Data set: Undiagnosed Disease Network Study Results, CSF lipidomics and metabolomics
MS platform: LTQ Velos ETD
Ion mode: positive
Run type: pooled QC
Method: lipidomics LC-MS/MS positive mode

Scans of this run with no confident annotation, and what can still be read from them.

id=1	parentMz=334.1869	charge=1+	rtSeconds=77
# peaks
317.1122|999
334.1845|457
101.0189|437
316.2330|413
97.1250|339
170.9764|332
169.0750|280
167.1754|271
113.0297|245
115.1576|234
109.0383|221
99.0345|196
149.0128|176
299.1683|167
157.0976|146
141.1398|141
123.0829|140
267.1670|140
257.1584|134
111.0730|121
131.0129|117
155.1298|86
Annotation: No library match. Formula: undetermined. Small ions: 157.0976 C7H13N2O2+, 155.1298 C7H15N4+.

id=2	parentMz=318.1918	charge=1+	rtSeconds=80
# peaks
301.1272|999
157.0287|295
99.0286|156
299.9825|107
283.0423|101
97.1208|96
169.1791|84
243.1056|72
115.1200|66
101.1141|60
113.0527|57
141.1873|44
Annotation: Ion formula C15H28NO6+; adduct and structure open. A better scan would help confirm this. Some main peaks are unassigned, so the spectrum may be mixed.

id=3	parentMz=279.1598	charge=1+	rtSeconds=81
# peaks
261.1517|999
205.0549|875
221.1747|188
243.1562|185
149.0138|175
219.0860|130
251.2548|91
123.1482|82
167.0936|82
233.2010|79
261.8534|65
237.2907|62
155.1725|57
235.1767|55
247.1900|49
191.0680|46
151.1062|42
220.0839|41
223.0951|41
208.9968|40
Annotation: Tentative composition C16H23O4+.

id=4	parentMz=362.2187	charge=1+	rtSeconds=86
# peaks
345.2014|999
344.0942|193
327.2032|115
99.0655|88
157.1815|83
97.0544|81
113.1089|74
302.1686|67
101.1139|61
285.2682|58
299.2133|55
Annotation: Tentative composition C17H32NO7+. A better scan would help confirm this. Some main peaks are unassigned, so the spectrum may be mixed.

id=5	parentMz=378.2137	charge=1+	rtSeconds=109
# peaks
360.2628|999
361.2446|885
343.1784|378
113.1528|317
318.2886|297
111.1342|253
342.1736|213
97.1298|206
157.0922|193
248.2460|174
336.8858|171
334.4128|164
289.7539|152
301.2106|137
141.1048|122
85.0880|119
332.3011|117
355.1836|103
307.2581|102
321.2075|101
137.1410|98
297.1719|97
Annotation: Tentative composition C17H32NO8+. A better scan would help confirm this.

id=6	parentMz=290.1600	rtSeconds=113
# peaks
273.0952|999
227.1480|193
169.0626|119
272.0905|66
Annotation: Ion formula C13H24NO6+; adduct and structure open. A better scan would help confirm this. Some main peaks are unassigned, so the spectrum may be mixed.

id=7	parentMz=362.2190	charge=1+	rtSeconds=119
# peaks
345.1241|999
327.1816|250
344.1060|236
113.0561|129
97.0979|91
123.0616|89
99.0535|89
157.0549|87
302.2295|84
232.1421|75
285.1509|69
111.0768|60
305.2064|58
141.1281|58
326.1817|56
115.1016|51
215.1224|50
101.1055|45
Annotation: Tentative composition C17H32NO7+. A better scan would help confirm this. Some main peaks are unassigned, so the spectrum may be mixed.

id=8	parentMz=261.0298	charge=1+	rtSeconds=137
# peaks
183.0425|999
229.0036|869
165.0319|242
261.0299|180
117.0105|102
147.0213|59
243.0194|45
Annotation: Likely metal adduct ion. Confidence 0.72.

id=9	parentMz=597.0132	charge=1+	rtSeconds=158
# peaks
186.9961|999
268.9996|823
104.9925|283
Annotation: Reads as salt cluster ion (C14H21O14Na8+). Confidence 0.94.

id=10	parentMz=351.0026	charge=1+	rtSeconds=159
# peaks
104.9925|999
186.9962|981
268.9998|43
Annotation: Reads as salt cluster ion (C8H12O8Na5+). Confidence 0.97.

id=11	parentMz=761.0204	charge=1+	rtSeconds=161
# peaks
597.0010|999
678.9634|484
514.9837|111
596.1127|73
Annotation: Reads as salt cluster ion (C18H27O18Na10+). A better scan would help confirm this. Confidence 0.84.

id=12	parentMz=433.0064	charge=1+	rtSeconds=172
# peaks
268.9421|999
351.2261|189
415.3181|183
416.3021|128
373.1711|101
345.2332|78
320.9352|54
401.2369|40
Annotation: Reads as salt cluster ion (C10H15O10Na6+). A better scan would help confirm this. Confidence 0.85.

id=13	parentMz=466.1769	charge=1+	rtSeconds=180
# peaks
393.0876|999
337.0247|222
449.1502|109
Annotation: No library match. Tentative formulas, best first: C28H24N3O4+ (score 0.87, explains 85%). If right, neutral C28H23N3O4, [M+H]+. If C28H24N3O4+: fragment formulas: 449.1502 C28H21N2O4+, 393.0876 C24H13N2O4+. Losses from the precursor: NH3 to 449.1502.

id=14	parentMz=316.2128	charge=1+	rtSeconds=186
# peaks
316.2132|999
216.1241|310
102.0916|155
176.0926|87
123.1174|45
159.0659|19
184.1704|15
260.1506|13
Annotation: [M+H]+ of C16H29NO5; best candidate, uncertain: COC(=O)CCC(=O)OCCN1C(C)(C)CC(O)CC1(C)C. Confidence 0.63.
Annotated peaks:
  102.0916 C5H12NO+
  123.1174 C9H15+
  159.0659 C7H11O4+
  176.0926 C7H14NO4+
  184.1704 C11H22NO+
  216.1241 C10H18NO4+
  260.1506 C12H22NO5+ (C4H8 lost)
  316.2132 C16H30NO5+ precursor
Structure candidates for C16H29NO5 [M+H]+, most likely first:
  COC(=O)CCC(=O)OCCN1C(C)(C)CC(O)CC1(C)C: 63%
  C=C(CC(=O)OC)OOCCN1C(C)(C)CC(O)CC1(C)C: 6%
  COC(=O)CCC(=O)OCCN1C(C)(C)CCC(O)C1(C)C: 3%
  not listed: 28%

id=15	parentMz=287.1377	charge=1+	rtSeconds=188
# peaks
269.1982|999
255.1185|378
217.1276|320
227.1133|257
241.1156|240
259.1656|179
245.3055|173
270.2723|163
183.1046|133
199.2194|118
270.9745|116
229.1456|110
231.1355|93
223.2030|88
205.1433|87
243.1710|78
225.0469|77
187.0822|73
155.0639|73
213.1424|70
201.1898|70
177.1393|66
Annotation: Ion formula C14H20N2NaO3+; adduct and structure open. Another ion of the same compound would help confirm this.

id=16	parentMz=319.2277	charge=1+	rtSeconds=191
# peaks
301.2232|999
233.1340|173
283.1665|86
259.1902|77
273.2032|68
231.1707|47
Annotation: Ion formula C20H31O3+; adduct and structure open. A better scan would help confirm this. Some main peaks are unassigned, so the spectrum may be mixed.

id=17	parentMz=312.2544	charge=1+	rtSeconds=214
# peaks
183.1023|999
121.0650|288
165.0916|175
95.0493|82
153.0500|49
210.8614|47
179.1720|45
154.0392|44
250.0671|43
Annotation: Tentatively NP-40, CC(C)(C)CC(C)(C)c1ccc(OCCOCCO)cc1 or a related isomer (C18H30O3, [M+NH4]+). Confidence 0.51.
Annotated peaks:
  95.0493 C6H7O+
  121.0650 C8H9O+
  165.0916 C10H13O2+
  183.1023 C10H15O3+
Structure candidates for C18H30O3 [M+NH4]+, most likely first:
  NP-40, CC(C)(C)CC(C)(C)c1ccc(OCCOCCO)cc1: 43%
  not listed: 57%

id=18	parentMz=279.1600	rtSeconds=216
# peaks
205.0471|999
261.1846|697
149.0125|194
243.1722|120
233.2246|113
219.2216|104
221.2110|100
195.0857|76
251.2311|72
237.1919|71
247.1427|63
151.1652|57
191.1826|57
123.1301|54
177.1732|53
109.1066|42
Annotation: Ion formula C16H23O4+; adduct and structure open. A better scan would help confirm this. Some main peaks are unassigned, so the spectrum may be mixed.

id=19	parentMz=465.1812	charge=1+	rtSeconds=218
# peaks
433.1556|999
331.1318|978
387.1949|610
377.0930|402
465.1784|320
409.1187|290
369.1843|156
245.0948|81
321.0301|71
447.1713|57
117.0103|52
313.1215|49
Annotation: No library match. Tentative formulas, best first: C20H35O8P2+ (score 0.81, explains 100%). If right, neutral C20H34O8P2, [M+H]+. If C20H35O8P2+: fragments: 447.1713 C20H33O7P2+, 433.1556 C19H31O7P2+, 409.1187 C16H27O8P2+, 377.0930 C15H23O7P2+, 369.1843 C19H30O5P+, 321.0301 C11H15O7P2+, 313.1215 C15H22O5P+, 245.0948 C11H18O4P+. Losses from the precursor: CH4O to 433.1556, C4H8 to 409.1187.

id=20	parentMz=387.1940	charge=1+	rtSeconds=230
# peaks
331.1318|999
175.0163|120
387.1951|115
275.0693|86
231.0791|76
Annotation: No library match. Tentative formulas, best first: C19H32O6P+ (score 0.57, explains 100%); C24H28NaO3+ (score 0.09, explains 100%). If right, neutral C19H31O6P, [M+H]+. If C19H32O6P+: fragments: 331.1318 C15H24O6P+, 275.0693 C11H16O6P+, 231.0791 C10H16O4P+, 175.0163 C6H8O4P+. Losses from the precursor: C4H8 to 331.1318.

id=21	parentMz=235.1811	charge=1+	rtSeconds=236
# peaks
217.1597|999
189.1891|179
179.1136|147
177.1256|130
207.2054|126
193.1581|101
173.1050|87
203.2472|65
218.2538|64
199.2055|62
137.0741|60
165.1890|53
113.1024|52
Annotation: Tentative composition C14H23N2O+. A better scan would help confirm this.

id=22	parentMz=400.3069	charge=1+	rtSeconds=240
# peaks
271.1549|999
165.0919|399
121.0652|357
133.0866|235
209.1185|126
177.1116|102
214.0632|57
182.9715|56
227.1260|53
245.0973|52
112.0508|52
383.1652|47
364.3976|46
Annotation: Tentatively Triton X-45(n=4), CC(C)(C)CC(C)(C)c1ccc(OCCOCCOCCOCCO)cc1 or a related isomer (C22H38O5, [M+NH4]+). Confidence 0.52.
Annotated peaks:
  121.0652 C8H9O+
  165.0919 C10H13O2+
  209.1185 C12H17O3+
  271.1549 C14H23O5+
Structure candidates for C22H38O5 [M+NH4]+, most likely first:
  Triton X-45(n=4), CC(C)(C)CC(C)(C)c1ccc(OCCOCCOCCOCCO)cc1: 42%
  CCCCCC(C)(C)c1ccc(OCCOCCOCCOCCO)cc1: 4%
  not listed: 54%
